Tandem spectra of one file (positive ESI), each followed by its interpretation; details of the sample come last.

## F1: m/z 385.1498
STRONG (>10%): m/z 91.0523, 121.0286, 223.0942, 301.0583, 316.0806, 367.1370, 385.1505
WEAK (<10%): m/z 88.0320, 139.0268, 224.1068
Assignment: Tentative composition C18H25O9+. This scan alone may not settle the call. Observed at 154 s.

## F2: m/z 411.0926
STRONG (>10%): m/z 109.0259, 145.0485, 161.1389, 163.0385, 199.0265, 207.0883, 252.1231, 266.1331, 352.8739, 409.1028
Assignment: Low-mass fragments fit 161.1389 C6H17N4O+. Observed at 123 s.

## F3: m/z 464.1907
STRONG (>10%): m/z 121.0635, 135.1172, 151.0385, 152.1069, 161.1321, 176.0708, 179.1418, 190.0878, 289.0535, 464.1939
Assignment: Low-mass fragments fit 161.1321 C12H17+, 152.1069 C9H14NO+, 135.1172 C10H15+. Observed at 113 s.

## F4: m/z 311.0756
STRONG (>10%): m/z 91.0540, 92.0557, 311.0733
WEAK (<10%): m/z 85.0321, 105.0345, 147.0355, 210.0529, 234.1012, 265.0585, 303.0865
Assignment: Tentative composition C14H15O8+. Estimated probability 0.58. Observed at 85 s.
Annotated peaks: 91.0540: C7H7+; 311.0733: C14H15O8+ precursor

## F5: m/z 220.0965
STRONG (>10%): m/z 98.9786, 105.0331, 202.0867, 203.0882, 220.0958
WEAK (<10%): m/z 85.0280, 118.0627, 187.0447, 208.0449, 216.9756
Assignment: The ion is C12H14NO3+. Observed at 87 s.

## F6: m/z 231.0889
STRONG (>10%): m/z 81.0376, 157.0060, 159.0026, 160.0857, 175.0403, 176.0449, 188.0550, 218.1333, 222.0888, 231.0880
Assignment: Not annotated. Observed at 138 s.

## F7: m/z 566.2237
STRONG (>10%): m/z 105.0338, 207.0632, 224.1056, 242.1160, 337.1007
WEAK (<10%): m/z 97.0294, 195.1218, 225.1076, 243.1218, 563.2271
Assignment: Tentative composition C27H36NO12+. Estimated probability 0.58. Observed at 146 s.
Annotated peaks: 105.0338: C7H5O+; 195.1218: C8H19O5+; 224.1056: C15H14NO+; 242.1160: C15H16NO2+; 337.1007: C12H19NO10+•

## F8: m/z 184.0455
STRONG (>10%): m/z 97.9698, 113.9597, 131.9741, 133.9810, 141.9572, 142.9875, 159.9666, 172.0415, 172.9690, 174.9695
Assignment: No annotation. Observed at 126 s.

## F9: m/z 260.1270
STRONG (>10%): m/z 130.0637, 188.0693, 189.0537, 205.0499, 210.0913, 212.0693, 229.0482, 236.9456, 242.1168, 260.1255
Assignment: Tentative formulas, best first: C15H18NO3+ (41% of fragment height). If right, neutral C15H17NO3, [M+H]+. If C15H18NO3+: main product ions: 242.1168 C15H16NO2+, 212.0693 C13H10NO2+, 210.0913 C14H12NO+, 189.0537 C11H9O3+, 188.0693 C11H10NO2+. Neutral losses: H2O to 242.1168. Observed at 128 s.

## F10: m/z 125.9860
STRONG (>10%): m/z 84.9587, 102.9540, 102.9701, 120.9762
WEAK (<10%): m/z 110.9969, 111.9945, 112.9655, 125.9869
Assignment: Reads as calcium adduct ion (CaC3H4NO2+). Estimated probability 0.65. Observed at 130 s.

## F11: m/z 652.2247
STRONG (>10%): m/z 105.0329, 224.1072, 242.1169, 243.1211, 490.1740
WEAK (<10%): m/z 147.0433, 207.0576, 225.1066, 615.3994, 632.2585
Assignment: Tentative composition C30H38NO15+. Estimated probability 0.57. Observed at 165 s.
Annotated peaks: 105.0329: C7H5O+; 147.0433: C9H7O2+; 224.1072: C15H14NO+; 242.1169: C15H16NO2+

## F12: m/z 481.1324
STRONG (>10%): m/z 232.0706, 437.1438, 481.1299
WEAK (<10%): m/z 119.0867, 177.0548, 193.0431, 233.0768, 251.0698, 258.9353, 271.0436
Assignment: Tentative composition C22H25O12+. This scan alone may not settle the call. Observed at 115 s.

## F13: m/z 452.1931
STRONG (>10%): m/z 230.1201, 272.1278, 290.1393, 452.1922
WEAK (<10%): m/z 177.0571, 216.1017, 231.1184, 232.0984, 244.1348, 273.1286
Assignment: Tentative composition C22H30NO9+. This scan alone may not settle the call. Observed at 92 s.

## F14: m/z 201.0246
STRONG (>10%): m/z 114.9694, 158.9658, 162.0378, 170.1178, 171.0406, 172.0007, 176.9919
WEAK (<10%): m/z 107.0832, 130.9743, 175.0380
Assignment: Not annotated. Observed at 35 s.

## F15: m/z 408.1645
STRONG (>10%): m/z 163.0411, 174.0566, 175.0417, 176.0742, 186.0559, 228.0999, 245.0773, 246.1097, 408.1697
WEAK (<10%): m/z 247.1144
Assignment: Neutral losses: C6H12O6 to 228.0999. Observed at 110 s.

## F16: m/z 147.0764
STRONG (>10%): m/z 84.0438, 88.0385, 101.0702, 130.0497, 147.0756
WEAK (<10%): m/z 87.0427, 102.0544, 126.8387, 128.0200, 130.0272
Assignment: [M+H]+ of C5H10N2O3, probably Glutamine, NC(=O)CCC(N)C(=O)O. Likely class: Carboxylic acids and derivatives. Estimated probability 0.87. Observed at 16 s.
Annotated peaks: 84.0438: C4H6NO+ loss of CH5NO2; 88.0385: C3H6NO2+ loss of C2H5NO; 101.0702: C4H9N2O+ loss of CH2O2; 102.0544: C4H8NO2+ loss of CH3NO; 130.0497: C5H8NO3+ loss of NH3; 147.0756: C5H11N2O3+ precursor
Chance of each structure for C5H10N2O3 [M+H]+: Glutamine, NC(=O)CCC(N)C(=O)O (0.87); something else (0.13)

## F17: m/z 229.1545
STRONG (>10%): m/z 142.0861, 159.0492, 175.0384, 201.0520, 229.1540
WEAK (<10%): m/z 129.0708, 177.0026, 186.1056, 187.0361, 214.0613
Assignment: Tentative composition C11H21N2O3+. This scan alone may not settle the call. Observed at 19 s.

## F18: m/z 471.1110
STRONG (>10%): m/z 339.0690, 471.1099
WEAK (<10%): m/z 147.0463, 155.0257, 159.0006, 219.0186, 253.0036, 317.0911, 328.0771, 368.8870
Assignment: Tentative composition C18H24NaO13+. This ion alone may not settle the call. Observed at 76 s.

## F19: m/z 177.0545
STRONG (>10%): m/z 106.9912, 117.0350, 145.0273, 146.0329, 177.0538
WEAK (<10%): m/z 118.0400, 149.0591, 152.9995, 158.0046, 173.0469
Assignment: C10H9O3+; most likely C10H8O3 as [M+H]+. No structure assigned. Observed at 95 s.

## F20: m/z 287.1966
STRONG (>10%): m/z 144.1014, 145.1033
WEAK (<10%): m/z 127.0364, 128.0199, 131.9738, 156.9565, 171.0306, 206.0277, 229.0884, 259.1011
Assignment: Tentative composition C14H27N2O4+. Estimated probability 0.58. Observed at 19 s.
Annotated peaks: 144.1014: C7H14NO2+

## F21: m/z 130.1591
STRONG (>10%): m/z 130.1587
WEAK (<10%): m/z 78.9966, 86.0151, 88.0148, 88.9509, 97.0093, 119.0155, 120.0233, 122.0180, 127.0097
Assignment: Tentative composition C8H20N+. Observed at 93 s.

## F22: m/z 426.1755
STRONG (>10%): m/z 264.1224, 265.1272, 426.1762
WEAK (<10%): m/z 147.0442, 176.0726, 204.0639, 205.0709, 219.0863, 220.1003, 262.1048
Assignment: C20H28NO9+; most likely C20H27NO9 as [M+H]+. No structure assigned. Estimated probability 0.85. Observed at 83 s.
Annotated peaks: 147.0442: C9H7O2+; 205.0709: C8H13O6+; 264.1224: C14H18NO4+; 426.1762: C20H28NO9+ precursor

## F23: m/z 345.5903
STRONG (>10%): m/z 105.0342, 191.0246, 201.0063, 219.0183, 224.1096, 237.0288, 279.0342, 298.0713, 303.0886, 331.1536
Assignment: No annotation. Observed at 164 s.

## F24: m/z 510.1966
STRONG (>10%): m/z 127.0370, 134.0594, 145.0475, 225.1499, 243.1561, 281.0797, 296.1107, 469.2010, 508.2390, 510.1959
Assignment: Tentative composition C24H32NO11+. Estimated probability 0.58. Observed at 162 s.
Annotated peaks: 134.0594: C8H8NO+; 225.1499: C16H19N+•; 296.1107: C14H18NO6+; 510.1959: C24H32NO11+ precursor

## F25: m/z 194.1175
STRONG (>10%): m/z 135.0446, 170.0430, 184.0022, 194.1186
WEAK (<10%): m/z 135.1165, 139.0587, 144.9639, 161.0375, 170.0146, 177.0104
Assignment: Neutral losses: C3H9N to 135.0446. Low-mass fragments fit 135.1165 C10H15+. Observed at 48 s.

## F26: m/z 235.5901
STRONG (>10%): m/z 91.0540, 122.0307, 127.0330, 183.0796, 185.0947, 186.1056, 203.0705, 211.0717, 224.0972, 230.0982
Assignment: Unknown. Observed at 134 s.

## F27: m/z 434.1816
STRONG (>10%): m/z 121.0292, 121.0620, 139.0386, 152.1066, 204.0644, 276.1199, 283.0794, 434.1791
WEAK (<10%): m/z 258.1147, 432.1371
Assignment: Low-mass fragments fit 152.1066 C9H14NO+, 139.0386 C7H7O3+. Observed at 110 s.

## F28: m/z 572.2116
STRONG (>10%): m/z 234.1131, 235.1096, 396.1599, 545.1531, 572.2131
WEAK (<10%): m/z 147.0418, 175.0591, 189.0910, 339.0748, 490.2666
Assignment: Tentative composition C29H34NO11+. This scan alone may not settle the call. Observed at 153 s.

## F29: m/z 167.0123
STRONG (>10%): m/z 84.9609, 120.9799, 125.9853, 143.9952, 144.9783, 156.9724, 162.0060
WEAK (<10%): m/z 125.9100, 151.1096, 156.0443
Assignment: Likely inorganic or metal-containing ion. Estimated probability 0.80. Observed at 57 s.

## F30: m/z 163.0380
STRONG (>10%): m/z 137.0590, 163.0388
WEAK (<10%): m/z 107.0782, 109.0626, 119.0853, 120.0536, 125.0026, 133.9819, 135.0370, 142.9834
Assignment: Not annotated. Observed at 90 s.

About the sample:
Species: Citrus sinensis
Mass spectrometer: maXis 4G
Preparation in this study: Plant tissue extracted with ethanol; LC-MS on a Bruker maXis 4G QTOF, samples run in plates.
Sample: material: Roots; hlb disease rating: 1.5; genotype: rootstock: Sour Orange; health: Survivor; strain: Parson Brown
Study: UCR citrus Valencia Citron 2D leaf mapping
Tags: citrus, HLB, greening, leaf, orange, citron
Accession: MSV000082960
